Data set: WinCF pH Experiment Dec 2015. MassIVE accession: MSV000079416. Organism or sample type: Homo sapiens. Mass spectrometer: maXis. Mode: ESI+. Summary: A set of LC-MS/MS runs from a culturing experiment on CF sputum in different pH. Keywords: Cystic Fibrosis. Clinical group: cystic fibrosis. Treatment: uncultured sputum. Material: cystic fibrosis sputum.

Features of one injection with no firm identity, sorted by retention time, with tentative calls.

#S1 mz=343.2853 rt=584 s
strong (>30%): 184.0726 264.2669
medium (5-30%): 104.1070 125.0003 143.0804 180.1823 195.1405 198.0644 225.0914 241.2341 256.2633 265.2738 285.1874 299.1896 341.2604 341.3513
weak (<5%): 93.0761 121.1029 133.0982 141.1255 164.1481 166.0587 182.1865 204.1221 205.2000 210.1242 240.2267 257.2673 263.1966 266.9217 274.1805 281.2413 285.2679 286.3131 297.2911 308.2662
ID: Small ions: 143.0804 C6H11N2O2+, 104.1070 C5H14NO+.

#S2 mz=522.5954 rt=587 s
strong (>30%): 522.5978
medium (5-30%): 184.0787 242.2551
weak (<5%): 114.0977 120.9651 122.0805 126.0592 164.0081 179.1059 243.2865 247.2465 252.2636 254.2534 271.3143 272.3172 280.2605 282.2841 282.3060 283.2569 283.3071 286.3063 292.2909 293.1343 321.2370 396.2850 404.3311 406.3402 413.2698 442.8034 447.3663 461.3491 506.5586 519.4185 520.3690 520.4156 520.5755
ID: Tentative composition C36H76N+.

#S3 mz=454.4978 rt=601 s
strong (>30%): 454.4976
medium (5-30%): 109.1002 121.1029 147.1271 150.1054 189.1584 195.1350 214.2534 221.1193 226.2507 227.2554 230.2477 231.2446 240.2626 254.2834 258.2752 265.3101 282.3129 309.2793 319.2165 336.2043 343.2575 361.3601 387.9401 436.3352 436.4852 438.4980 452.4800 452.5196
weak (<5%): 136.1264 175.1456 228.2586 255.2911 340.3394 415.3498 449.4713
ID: Ion formula C30H64NO+; adduct and structure open. A better scan would help confirm this.

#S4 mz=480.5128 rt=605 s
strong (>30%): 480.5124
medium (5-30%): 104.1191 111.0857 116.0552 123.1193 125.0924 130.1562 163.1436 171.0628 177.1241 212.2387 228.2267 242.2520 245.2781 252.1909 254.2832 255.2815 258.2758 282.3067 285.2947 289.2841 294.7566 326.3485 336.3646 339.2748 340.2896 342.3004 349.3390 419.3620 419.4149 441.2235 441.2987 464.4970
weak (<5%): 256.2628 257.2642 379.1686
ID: Tentative composition C32H66NO+. A better scan would help confirm this.

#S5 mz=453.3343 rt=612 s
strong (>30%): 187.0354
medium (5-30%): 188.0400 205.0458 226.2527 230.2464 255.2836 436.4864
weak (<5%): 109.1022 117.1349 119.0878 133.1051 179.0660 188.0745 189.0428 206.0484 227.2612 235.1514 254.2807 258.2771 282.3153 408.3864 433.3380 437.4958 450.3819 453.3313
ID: Tentative composition C30H45O3+. A better scan would help confirm this. Some main peaks are unassigned, so the spectrum may be mixed.

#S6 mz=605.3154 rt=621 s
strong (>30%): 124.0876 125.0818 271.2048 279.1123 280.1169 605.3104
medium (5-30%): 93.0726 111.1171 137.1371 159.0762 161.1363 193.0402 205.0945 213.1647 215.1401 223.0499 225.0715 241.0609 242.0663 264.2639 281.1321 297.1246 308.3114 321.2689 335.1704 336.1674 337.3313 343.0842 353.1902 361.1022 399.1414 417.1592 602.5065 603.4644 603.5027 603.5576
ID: [M+H]+ of C33H50O6P2, probably Bis (2,4-di-tert-butylphenyl) pentaerythritol diphosphite, CC(C)(C)c1ccc(OP2OCC3(CO2)COP(Oc2ccc(C(C)(C)C)cc2C(C)(C)C)OC3)c(C(C)(C)C)c1.

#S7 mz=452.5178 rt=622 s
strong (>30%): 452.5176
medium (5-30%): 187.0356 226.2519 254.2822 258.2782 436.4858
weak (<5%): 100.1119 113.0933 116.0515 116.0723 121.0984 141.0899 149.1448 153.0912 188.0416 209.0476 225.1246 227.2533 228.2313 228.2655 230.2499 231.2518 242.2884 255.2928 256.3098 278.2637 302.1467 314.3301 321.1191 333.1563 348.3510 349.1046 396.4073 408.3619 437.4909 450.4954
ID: Tentative composition C31H66N+. A better scan would help confirm this.

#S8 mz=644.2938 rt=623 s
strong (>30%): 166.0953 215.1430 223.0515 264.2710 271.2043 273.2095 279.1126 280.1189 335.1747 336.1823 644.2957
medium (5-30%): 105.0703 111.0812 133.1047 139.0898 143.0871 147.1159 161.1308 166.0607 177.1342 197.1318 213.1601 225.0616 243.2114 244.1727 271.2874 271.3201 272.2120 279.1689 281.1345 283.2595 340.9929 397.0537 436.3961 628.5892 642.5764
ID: Small ions: 147.1159 C11H15+, 105.0703 C8H9+.
